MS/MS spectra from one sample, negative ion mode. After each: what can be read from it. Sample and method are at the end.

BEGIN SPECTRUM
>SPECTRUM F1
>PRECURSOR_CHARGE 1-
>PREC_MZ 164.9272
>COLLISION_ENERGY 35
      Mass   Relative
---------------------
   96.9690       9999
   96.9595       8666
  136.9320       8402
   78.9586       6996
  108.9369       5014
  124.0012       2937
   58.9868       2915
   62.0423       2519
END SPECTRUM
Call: Reads as inorganic or metal-containing ion. Retention 764 s.

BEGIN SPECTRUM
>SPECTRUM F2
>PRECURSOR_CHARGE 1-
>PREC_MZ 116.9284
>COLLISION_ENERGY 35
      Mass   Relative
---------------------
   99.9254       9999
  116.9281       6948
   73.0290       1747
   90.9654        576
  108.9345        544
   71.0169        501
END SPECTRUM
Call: Reads as inorganic or metal-containing ion. Retention 764 s.

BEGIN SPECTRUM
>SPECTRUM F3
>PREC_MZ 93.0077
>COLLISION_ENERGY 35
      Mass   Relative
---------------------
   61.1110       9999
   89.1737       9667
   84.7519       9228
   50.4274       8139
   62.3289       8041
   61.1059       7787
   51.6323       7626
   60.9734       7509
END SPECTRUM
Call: Reads as inorganic or metal-containing ion. A better scan would help confirm this. Retention 765 s.

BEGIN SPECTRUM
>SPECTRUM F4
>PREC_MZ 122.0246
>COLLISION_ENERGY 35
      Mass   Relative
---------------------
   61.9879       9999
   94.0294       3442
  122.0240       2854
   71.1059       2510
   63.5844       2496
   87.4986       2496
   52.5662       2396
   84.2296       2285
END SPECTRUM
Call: Tentative composition C6H4NO2-. Some main peaks are unassigned, so the spectrum may be mixed. Retention 766 s.

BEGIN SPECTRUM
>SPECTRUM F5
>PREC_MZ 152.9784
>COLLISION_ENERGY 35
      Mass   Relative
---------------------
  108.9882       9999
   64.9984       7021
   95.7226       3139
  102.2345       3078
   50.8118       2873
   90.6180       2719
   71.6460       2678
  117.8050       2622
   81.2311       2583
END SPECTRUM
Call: Reads as inorganic or metal-containing ion. Retention 767 s.

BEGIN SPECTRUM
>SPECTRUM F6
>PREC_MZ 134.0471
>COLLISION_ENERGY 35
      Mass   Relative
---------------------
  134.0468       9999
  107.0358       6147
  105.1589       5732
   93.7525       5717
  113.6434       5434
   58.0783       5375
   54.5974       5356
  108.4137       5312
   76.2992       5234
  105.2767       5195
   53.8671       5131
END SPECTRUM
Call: Composition C5H4N5-; not identified further. A better scan would help confirm this. Some main peaks are unassigned, so the spectrum may be mixed. Retention 769 s.

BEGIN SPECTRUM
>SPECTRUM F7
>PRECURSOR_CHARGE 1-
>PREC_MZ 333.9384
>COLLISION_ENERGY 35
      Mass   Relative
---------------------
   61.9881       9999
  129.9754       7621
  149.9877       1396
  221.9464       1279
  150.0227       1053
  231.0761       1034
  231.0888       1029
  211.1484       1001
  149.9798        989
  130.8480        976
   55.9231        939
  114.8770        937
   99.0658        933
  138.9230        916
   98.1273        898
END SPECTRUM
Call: Probably not a sample metabolite as such: salt cluster ion, C4NO7F6Na2-. Retention 769 s.

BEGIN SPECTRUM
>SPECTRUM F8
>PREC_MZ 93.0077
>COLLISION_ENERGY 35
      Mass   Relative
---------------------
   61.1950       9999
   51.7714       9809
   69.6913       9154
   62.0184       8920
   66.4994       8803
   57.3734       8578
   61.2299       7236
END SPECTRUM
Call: Reads as inorganic or metal-containing ion. A better scan would help confirm this. Retention 770 s.

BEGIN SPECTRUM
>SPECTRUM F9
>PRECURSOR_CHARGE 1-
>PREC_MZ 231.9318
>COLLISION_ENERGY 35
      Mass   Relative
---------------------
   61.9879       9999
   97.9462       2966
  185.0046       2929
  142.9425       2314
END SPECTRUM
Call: Reads as inorganic or metal-containing ion. Retention 776 s.

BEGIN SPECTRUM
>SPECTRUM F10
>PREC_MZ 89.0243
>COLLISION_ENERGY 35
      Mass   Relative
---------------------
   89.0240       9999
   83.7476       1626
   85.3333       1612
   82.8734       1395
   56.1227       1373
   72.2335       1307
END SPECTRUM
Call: Composition C3H5O3-; not identified further. A better scan would help confirm this. Retention 777 s.

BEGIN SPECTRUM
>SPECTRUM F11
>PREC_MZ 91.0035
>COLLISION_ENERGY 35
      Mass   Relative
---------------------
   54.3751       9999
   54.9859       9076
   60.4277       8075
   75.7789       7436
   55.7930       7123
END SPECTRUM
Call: Reads as inorganic or metal-containing ion. A better scan would help confirm this. Retention 778 s.

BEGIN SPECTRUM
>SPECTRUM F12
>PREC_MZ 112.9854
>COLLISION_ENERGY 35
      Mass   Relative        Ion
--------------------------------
   68.9954       9999 CF3- (loss of CO2)
   84.9903        496 CF3O- (loss of CO)
END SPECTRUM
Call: Tentatively Trifluoroacetic acid, O=C(O)C(F)(F)F (C2HF3O2, [M-H]-). Retention 778 s.
Ranked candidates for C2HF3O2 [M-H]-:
  Trifluoroacetic acid, O=C(O)C(F)(F)F: 0.57
  other: 0.43

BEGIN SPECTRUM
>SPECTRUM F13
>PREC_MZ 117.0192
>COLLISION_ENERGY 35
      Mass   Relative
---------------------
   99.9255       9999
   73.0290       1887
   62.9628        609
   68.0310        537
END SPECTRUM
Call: Reads as inorganic or metal-containing ion. The spectrum may be mixed. Retention 779 s.

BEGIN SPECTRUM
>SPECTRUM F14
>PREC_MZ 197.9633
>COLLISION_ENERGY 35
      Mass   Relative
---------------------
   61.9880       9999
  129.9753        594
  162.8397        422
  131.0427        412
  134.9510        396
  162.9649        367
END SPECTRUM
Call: Probably not a sample metabolite as such: salt cluster ion, C2H2NO7Na2-. Retention 779 s.

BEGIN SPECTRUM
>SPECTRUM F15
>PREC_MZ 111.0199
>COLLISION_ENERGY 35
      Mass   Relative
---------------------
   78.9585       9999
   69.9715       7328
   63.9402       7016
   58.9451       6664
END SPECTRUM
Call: Reads as inorganic or metal-containing ion. Retention 781 s.

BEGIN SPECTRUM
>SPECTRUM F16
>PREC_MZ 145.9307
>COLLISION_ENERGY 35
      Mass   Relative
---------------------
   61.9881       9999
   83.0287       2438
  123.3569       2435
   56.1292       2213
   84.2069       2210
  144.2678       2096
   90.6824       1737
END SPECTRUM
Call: Reads as inorganic or metal-containing ion. A better scan would help confirm this. Retention 782 s.

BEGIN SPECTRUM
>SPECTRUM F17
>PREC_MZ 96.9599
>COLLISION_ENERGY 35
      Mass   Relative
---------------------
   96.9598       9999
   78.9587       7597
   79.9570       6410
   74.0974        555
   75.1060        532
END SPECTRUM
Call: Reads as inorganic or metal-containing ion. The spectrum may be mixed. Retention 783 s.

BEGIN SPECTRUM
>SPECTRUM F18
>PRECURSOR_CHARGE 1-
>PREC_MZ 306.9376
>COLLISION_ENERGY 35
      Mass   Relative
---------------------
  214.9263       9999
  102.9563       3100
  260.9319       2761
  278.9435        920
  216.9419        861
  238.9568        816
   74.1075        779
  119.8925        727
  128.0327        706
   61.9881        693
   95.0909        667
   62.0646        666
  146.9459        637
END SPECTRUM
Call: Reads as inorganic or metal-containing ion. Retention 784 s.

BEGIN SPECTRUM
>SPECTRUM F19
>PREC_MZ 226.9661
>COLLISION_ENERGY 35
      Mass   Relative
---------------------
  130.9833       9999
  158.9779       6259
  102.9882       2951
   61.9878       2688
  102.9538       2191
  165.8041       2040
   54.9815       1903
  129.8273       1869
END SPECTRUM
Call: Reads as inorganic or metal-containing ion. Retention 785 s.

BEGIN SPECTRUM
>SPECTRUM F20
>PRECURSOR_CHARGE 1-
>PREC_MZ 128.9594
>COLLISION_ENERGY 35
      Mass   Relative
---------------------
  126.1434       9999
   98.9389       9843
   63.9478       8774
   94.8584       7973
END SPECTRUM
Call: Reads as inorganic or metal-containing ion. The spectrum may be mixed. Retention 785 s.

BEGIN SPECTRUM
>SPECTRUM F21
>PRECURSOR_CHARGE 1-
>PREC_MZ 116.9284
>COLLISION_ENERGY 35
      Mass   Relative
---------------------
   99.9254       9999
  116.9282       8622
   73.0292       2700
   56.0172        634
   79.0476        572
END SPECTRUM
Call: Reads as inorganic or metal-containing ion. A better scan would help confirm this. Retention 786 s.

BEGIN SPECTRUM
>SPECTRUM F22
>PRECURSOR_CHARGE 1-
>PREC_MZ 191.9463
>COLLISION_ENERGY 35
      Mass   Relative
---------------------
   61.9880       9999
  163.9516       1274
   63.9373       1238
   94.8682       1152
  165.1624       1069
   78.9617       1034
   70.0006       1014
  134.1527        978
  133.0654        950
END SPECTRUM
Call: Reads as inorganic or metal-containing ion. A better scan would help confirm this. Retention 786 s.

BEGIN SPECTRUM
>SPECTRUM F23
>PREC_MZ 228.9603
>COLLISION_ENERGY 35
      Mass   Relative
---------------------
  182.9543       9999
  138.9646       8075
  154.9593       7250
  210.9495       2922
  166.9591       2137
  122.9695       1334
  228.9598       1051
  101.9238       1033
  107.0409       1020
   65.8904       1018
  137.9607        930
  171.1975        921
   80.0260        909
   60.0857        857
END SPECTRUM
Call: Reads as inorganic or metal-containing ion. Retention 787 s.

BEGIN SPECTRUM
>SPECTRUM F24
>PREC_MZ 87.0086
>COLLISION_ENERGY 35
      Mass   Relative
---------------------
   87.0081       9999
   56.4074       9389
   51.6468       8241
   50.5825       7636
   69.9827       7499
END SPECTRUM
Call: Composition C3H3O3-; not identified further. May be an in-source fragment. Some main peaks are unassigned, so the spectrum may be mixed. Retention 790 s.

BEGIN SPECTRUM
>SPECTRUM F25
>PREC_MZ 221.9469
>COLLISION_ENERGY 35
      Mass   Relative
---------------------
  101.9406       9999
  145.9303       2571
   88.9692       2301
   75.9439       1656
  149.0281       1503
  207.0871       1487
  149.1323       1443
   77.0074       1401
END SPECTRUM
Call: Reads as inorganic or metal-containing ion. Retention 793 s.

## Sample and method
Species: Vibrio cholerae
Instrument: Thermo Fusion Orbitrap
Study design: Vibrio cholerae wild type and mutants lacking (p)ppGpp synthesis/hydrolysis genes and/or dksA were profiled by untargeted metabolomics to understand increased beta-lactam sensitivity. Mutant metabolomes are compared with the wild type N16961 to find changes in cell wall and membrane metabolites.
This injection: method: rp neg; strain: N16961 background; material: bacterial cells; sample source: Bacterial origin; factor: mutanat
Dataset: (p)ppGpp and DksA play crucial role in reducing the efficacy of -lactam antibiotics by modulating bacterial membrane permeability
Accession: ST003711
